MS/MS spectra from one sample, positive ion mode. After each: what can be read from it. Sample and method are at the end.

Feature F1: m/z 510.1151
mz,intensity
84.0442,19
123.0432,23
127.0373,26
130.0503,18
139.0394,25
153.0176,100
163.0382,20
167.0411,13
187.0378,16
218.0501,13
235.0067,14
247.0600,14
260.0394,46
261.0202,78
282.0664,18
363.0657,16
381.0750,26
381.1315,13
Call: Neutral losses: C5H7NO3 to 381.0750. By mass alone: 130.0503 C5H8NO3+, 84.0442 C4H6NO+. No confident formula. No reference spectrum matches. RT = 6.0 min

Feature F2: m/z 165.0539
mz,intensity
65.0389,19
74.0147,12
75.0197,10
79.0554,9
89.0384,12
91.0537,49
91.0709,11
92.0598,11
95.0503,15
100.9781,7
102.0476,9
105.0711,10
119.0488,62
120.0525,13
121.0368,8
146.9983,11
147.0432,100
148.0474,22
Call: Composition C9H9O3+; not identified further. Class: Cinnamic acids and derivatives. This scan alone may not settle the call. RT = 4.9 min.
Peaks:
- m/z 65.0389 C5H5+
- m/z 89.0384 C7H5+ (loss of C2H4O3)
- m/z 91.0537 C7H7+ (loss of C2H2O3)
- m/z 119.0488 C8H7O+ (loss of CH2O2)
- m/z 147.0432 C9H7O2+ (loss of H2O)

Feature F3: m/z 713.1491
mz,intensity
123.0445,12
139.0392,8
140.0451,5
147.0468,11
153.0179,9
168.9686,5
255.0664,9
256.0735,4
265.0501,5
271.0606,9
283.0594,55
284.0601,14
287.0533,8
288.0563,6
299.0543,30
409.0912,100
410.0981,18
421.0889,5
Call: C37H29O15+; most likely C37H28O15 as [M+H]+. No structure assigned. RT = 6.0 min.
Peaks:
- m/z 123.0445 C7H7O2+
- m/z 139.0392 C7H7O3+
- m/z 153.0179 C7H5O4+
- m/z 265.0501 C16H9O4+
- m/z 271.0606 C15H11O5+
- m/z 283.0594 C16H11O5+
- m/z 299.0543 C16H11O6+
- m/z 409.0912 C22H17O8+
- m/z 410.0981 C22H18O8+•

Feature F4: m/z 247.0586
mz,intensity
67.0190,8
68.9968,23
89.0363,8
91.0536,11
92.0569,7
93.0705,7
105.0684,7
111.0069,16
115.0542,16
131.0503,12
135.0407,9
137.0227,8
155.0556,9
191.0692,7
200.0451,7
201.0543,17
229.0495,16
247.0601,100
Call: Composition C13H11O5+; not identified further. RT = 6.0 min

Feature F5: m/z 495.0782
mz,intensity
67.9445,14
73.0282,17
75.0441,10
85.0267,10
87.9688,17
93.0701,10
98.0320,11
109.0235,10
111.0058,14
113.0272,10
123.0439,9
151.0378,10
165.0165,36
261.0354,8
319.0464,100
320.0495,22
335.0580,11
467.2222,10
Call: Neutral losses: C6H8O6 to 319.0464. By mass alone: 123.0439 C7H7O2+, 93.0701 C7H9+, 75.0441 C3H7O2+, 73.0282 C3H5O2+. No confident formula. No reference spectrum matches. RT = 6.3 min

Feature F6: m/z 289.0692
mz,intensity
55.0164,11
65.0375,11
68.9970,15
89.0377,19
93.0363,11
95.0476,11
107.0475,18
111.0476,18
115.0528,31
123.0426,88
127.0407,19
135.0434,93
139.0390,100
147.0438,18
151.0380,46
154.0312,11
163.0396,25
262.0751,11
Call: C15H13O6+; most likely C15H12O6 as [M+H]+. No structure assigned. This scan alone may not settle the call. RT = 6.0 min.
Candidates, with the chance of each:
- O=C1c2ccc(O)cc2OCC1c1cc(O)c(O)c(O)c1 as [M+H]+: 0.05
- Oc1ccc2c(c1)OC1c3c(O)cc(O)cc3OC2C1O as [M+H]+: 0.04
- Epigallocatechin, Oc1cc(O)c2c(c1)OC(c1cc(O)c(O)c(O)c1)C(O)C2 as [M+H-H2O]+: 0.03
- something else: 0.88
Peaks:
- m/z 65.0375 C5H5+
- m/z 68.9970 C3HO2+
- m/z 89.0377 C7H5+
- m/z 135.0434 C8H7O2+
- m/z 139.0390 C7H7O3+
- m/z 147.0438 C9H7O2+
- m/z 151.0380 C8H7O3+
- m/z 163.0396 C9H7O3+

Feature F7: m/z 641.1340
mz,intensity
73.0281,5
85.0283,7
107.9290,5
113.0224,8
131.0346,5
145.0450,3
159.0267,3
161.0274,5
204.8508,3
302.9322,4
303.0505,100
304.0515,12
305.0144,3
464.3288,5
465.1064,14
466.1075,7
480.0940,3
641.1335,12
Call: Tentatively Nelumboside, O=C(O)C1OC(Oc2c(-c3ccc(O)c(O)c3)oc3cc(O)cc(O)c3c2=O)C(O)C(O)C1OC1OC(CO)C(O)C(O)C1O or a related isomer (C27H28O18, [M+H]+). Class: Flavonoids. RT = 4.9 min.
Peaks:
- m/z 73.0281 C3H5O2+
- m/z 85.0283 C4H5O2+
- m/z 113.0224 C5H5O3+
- m/z 131.0346 C5H7O4+
- m/z 303.0505 C15H11O7+
- m/z 641.1335 C27H29O18+ (precursor)

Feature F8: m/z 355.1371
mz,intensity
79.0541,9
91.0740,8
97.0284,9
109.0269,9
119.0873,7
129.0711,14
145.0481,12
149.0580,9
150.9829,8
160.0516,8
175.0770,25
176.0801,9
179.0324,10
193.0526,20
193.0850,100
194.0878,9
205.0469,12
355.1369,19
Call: Best ion formula, uncertain: C17H23O8+. RT = 5.0 min.
Candidates, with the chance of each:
- COc1cc(C=CC(=O)CC2OC(CO)C(O)C(O)C2O)ccc1O as [M+H]+: 0.13
- Syringin, COc1cc(C=CCO)cc(OC)c1OC1OC(CO)C(O)C(O)C1O as [M+H-H2O]+: 0.04
- something else: 0.83
Peaks:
- m/z 79.0541 C6H7+
- m/z 97.0284 C5H5O2+
- m/z 193.0850 C11H13O3+
- m/z 355.1369 C17H23O8+ (precursor)

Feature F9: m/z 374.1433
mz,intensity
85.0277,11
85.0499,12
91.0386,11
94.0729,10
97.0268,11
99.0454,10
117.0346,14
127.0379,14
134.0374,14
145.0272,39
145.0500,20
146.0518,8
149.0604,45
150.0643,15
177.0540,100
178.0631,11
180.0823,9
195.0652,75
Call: C16H24NO9+; most likely C16H20O9 as [M+NH4]+. No structure assigned. This scan alone may not settle the call. RT = 5.3 min.
Candidates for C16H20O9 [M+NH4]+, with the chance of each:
- Feruloyl Hexoside, COc1cc(C=CC(=O)OC2OC(CO)C(O)C(O)C2O)ccc1O: 0.12
- something else: 0.88
Peaks:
- m/z 85.0277 C4H5O2+
- m/z 91.0386 C3H7O3+
- m/z 127.0379 C6H7O3+
- m/z 145.0272 C9H5O2+
- m/z 145.0500 C6H9O4+
- m/z 149.0604 C9H9O2+
- m/z 177.0540 C10H9O3+
- m/z 178.0631 C10H10O3+•
- m/z 195.0652 C10H11O4+

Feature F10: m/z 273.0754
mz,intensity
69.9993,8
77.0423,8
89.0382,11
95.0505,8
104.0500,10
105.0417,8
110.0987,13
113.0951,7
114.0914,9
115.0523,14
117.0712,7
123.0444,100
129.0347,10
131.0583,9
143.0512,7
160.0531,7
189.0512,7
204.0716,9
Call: Composition C15H13O5+; not identified further. This scan alone may not settle the call. RT = 5.6 min.
Peaks:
- m/z 89.0382 C7H5+
- m/z 123.0444 C7H7O2+

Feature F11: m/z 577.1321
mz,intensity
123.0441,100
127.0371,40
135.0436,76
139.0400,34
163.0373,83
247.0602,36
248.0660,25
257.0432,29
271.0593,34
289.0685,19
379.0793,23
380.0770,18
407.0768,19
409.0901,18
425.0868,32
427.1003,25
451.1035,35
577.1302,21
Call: Best ion formula, uncertain: C30H25O12+. Class: Flavonoids. RT = 6.0 min.
Peaks:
- m/z 123.0441 C7H7O2+
- m/z 135.0436 C8H7O2+
- m/z 247.0602 C13H11O5+
- m/z 257.0432 C14H9O5+
- m/z 271.0593 C15H11O5+
- m/z 379.0793 C21H15O7+
- m/z 407.0768 C22H15O8+
- m/z 409.0901 C22H17O8+
- m/z 425.0868 C22H17O9+
- m/z 427.1003 C22H19O9+
- m/z 577.1302 C30H25O12+ (precursor)

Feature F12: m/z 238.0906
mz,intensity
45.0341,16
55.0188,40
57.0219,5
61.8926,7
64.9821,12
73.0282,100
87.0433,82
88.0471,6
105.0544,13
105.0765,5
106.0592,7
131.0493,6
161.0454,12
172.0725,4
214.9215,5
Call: Best ion formula, uncertain: C8H16NO7+. This scan alone may not settle the call. RT = 4.9 min.
Peaks:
- m/z 45.0341 C2H5O+
- m/z 73.0282 C3H5O2+
- m/z 87.0433 C4H7O2+
- m/z 105.0544 C4H9O3+

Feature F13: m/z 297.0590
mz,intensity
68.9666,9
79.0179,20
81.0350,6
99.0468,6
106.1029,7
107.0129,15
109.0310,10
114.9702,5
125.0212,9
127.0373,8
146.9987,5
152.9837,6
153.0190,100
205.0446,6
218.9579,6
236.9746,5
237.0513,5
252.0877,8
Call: Best ion formula, uncertain: C13H13O8+. RT = 5.3 min

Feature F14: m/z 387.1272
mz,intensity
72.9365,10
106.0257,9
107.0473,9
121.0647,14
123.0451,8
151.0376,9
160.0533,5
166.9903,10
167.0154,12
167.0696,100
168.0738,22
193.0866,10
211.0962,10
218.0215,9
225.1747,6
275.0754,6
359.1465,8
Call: Best ion formula, uncertain: C17H23O10+. This scan alone may not settle the call. RT = 5.3 min.
Peaks:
- m/z 121.0647 C8H9O+
- m/z 167.0696 C9H11O3+
- m/z 211.0962 C11H15O4+
- m/z 275.0754 C11H15O8+

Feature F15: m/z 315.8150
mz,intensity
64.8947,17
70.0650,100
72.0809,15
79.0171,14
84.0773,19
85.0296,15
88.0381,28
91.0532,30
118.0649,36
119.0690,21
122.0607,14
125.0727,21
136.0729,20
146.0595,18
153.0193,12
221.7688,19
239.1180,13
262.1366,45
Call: By mass alone: 79.0171 C5H3O+, 72.0809 C4H10N+, 70.0650 C4H8N+. No confident formula. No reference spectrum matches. RT = 5.2 min

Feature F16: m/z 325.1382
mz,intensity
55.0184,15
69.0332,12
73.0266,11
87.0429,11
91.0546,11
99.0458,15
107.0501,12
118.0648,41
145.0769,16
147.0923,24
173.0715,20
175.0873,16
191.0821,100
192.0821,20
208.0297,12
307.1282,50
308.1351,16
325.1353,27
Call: C15H21N2O6+; most likely C15H20N2O6 as [M+H]+. No structure assigned. RT = 5.7 min.
Candidates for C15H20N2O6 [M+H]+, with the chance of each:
- Quinoxalinedione + 2Methyl +, Cc1cc2[nH]c(=O)c(=O)n(CC(O)C(O)C(O)CO)c2cc1C: 0.43
- Cc1cc2[nH]c(=O)c(=O)n(C(O)C(O)C(O)CCO)c2cc1C (in silico): 0.08
- something else: 0.49
Peaks:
- m/z 55.0184 C3H3O+
- m/z 69.0332 C4H5O+
- m/z 87.0429 C4H7O2+
- m/z 91.0546 C7H7+
- m/z 118.0648 C8H8N+
- m/z 147.0923 C9H11N2+
- m/z 173.0715 C10H9N2O+
- m/z 191.0821 C10H11N2O2+
- m/z 307.1282 C15H19N2O5+ (loss of H2O)
- m/z 308.1351 C15H20N2O5+•
- m/z 325.1353 C15H21N2O6+ (precursor)

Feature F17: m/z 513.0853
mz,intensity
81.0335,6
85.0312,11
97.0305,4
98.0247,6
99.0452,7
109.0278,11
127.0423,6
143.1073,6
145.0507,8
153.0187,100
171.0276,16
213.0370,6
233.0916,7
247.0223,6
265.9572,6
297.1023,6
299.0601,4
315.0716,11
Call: Best ion formula, uncertain: C21H21O15+. This scan alone may not settle the call. RT = 5.3 min.
Peaks:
- m/z 81.0335 C5H5O+
- m/z 109.0278 C6H5O2+
- m/z 153.0187 C7H5O4+
- m/z 171.0276 C7H7O5+
- m/z 247.0223 C12H7O6+
- m/z 299.0601 C9H15O11+
- m/z 315.0716 C13H15O9+

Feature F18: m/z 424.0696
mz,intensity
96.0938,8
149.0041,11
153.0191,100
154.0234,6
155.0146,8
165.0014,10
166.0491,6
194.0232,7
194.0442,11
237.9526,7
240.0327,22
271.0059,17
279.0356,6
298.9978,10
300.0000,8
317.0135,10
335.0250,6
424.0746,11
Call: Best ion formula, uncertain: C20H20Cl2NO5+. This scan alone may not settle the call. RT = 5.6 min.
Peaks:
- m/z 166.0491 C8H8NO3+
- m/z 194.0442 C9H8NO4+
- m/z 240.0327 C12H12Cl2N+
- m/z 317.0135 C17H11Cl2O2+
- m/z 424.0746 C20H20Cl2NO5+ (precursor)

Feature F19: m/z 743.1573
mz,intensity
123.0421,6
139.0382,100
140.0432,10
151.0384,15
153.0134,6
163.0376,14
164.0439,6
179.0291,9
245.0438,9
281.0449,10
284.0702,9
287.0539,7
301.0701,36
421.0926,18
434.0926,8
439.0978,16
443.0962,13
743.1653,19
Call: Best ion formula, uncertain: C35H35O16S+. This scan alone may not settle the call. RT = 5.1 min.
Peaks:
- m/z 139.0382 C7H7O3+
- m/z 151.0384 C8H7O3+
- m/z 245.0438 C13H9O5+
- m/z 281.0449 C16H9O5+
- m/z 287.0539 C15H11O6+
- m/z 301.0701 C16H13O6+
- m/z 421.0926 C23H17O8+
- m/z 439.0978 C27H19O4S+
- m/z 443.0962 C22H19O10+
- m/z 743.1653 C35H35O16S+ (precursor)

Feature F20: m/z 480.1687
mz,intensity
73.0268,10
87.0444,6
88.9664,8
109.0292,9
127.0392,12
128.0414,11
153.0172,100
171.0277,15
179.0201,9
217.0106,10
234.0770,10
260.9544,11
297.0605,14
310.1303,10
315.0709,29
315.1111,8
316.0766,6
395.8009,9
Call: [M+H]+ of C26H26ClN3O4; best candidate, uncertain: SANT-2, CCOc1cc(C(=O)Nc2ccc(Cl)c(-c3nc4ccccc4[nH]3)c2)cc(OCC)c1OCC. This scan alone may not settle the call. RT = 5.4 min.
Candidates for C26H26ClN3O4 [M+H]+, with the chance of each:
- SANT-2, CCOc1cc(C(=O)Nc2ccc(Cl)c(-c3nc4ccccc4[nH]3)c2)cc(OCC)c1OCC: 0.61
- something else: 0.39
Peaks:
- m/z 87.0444 C4H7O2+
- m/z 127.0392 C6H7O3+
- m/z 153.0172 C7H5O4+
- m/z 171.0277 C5H5N3O4+•
- m/z 310.1303 C15H21ClN3O2+

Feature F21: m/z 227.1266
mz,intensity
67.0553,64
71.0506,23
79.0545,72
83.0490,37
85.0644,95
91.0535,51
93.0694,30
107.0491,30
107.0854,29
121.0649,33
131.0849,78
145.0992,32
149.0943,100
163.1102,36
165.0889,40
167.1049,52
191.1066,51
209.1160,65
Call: Composition C12H19O4+; not identified further. Class: Fatty Acyls. RT = 5.5 min.
Peaks:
- m/z 79.0545 C6H7+
- m/z 83.0490 C5H7O+
- m/z 85.0644 C5H9O+
- m/z 91.0535 C7H7+
- m/z 93.0694 C7H9+
- m/z 107.0491 C7H7O+
- m/z 107.0854 C8H11+
- m/z 121.0649 C8H9O+
- m/z 131.0849 C10H11+ (loss of C2H8O4)
- m/z 191.1066 C12H15O2+ (loss of 2 H2O)
- m/z 209.1160 C12H17O3+ (loss of H2O)

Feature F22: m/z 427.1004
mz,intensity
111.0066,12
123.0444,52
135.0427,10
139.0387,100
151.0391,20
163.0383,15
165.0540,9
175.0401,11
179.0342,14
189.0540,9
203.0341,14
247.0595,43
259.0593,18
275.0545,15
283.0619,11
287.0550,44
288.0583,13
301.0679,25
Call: C22H19O9+; most likely C22H18O9 as [M+H]+. No structure assigned. This scan alone may not settle the call. RT = 6.0 min.
Peaks:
- m/z 111.0066 C5H3O3+
- m/z 123.0444 C7H7O2+
- m/z 139.0387 C7H7O3+
- m/z 151.0391 C8H7O3+
- m/z 163.0383 C9H7O3+
- m/z 165.0540 C9H9O3+
- m/z 179.0342 C9H7O4+
- m/z 189.0540 C11H9O3+
- m/z 203.0341 C11H7O4+
- m/z 247.0595 C13H11O5+
- m/z 259.0593 C14H11O5+
- m/z 275.0545 C14H11O6+
- m/z 287.0550 C15H11O6+

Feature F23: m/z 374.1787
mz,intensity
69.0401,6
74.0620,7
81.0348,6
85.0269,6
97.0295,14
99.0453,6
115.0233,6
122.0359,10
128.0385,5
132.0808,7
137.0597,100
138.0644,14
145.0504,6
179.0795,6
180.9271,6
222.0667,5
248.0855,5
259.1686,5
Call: Best ion formula, uncertain: C17H28NO8+. This scan alone may not settle the call. RT = 5.9 min.
Candidates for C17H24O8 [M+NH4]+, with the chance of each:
- Zingerone I(2)-glucopyranoside, COc1cc(CCC(C)=O)ccc1OC1OC(CO)C(O)C(O)C1O: 0.10
- COc1cc(CCC(=O)CC2OC(CO)C(O)C(O)C2O)ccc1O: 0.03
- something else: 0.87
Peaks:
- m/z 137.0597 C8H9O2+

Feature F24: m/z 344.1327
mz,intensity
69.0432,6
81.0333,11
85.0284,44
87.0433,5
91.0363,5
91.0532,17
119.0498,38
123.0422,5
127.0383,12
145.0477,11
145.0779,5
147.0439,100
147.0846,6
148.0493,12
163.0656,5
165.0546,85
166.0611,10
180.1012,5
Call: C15H22NO8+; most likely C15H18O8 as [M+NH4]+. No structure assigned. This scan alone may not settle the call. RT = 4.9 min.
Candidates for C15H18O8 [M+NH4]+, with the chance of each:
- Coumaroyl Hexoside, O=C(C=Cc1ccc(O)cc1)OC1OC(CO)C(O)C(O)C1O: 0.04
- O=C(O)C=Cc1ccccc1OC1OC(CO)C(O)C(O)C1O: 0.04
- O=C(C=Cc1ccccc1O)OC1OC(CO)C(O)C(O)C1O: 0.04
- something else: 0.88
Peaks:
- m/z 81.0333 C5H5O+
- m/z 85.0284 C4H5O2+
- m/z 87.0433 C4H7O2+
- m/z 91.0532 C7H7+
- m/z 119.0498 C8H7O+
- m/z 127.0383 C6H7O3+
- m/z 147.0439 C9H7O2+
- m/z 165.0546 C9H9O3+
- m/z 180.1012 C10H14NO2+

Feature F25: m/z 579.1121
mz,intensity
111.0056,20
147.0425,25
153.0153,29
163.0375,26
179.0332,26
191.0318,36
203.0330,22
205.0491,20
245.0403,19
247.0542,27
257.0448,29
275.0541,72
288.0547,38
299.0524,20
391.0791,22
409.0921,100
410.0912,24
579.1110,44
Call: No confident formula. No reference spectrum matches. RT = 6.0 min

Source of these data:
Organism or sample type: Nepenthes x ventrata
Instrument: Bruker Daltonics maXis series
Study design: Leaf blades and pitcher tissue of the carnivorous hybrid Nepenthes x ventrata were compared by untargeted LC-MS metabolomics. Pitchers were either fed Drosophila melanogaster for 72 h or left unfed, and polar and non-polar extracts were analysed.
Sample: treatment: fed Drosophila melanogaster; material: leaf blade; method: concentrated injection, positive mode; extract: polar (methanol buffer); time: 72 h
Dataset: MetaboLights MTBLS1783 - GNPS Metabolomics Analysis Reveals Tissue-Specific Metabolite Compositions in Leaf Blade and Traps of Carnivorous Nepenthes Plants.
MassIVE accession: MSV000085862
